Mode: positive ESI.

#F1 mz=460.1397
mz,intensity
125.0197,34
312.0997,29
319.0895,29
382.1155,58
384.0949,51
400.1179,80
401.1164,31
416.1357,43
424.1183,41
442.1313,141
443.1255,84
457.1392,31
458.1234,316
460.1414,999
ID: Losses from the precursor: 2 H2O to 424.1183, C2H4O2 to 400.1179. Ion formula probably C26H22NO7+. RT = 1.4 min

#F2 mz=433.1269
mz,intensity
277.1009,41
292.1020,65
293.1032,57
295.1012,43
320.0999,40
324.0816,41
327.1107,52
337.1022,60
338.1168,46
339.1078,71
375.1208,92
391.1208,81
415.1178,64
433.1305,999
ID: Ion C23H22NaO7+, likely [M+Na]+ of C23H22O7; structure open. This ion alone may not settle the call. Estimated probability 0.79. RT = 2.2 min

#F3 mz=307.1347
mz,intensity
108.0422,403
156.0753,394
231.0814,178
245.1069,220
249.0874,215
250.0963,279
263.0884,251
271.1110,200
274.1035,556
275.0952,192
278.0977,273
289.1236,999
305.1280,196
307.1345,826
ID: Losses from the precursor: H2O to 289.1236, 2 H2O to 271.1110. Ion formula probably C20H19O3+. Some main peaks are unassigned, so the spectrum may be mixed. RT = 2.4 min

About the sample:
Source: Streptomyces sp. QL37
Acquired on: microTOF LC
Preparation in this study: Culture extracts diluted 1:10 and analysed by microTOF LC-MS; media controls diluted 1:10 or 1:100.
Study design: Extracts of Streptomyces sp. QL37 wild type, lug gene mutants and strains with lug genes expressed from an ermE promoter were grown on MM and R5 media and analysed alongside media controls and a lugdunomycin standard. The design tests the role of lug genes in lugdunomycin production.
Genotype: overexpression of lugOIII under ermE promoter
Medium: minimal medium (MM)
Study: Streptomyces species QL37 standards
